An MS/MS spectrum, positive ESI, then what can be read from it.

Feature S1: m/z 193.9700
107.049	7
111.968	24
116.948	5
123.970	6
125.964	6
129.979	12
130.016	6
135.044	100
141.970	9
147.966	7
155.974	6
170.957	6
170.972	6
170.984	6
Reads as inorganic or metal-containing ion. Estimated probability 0.80. RT = 13.2 min
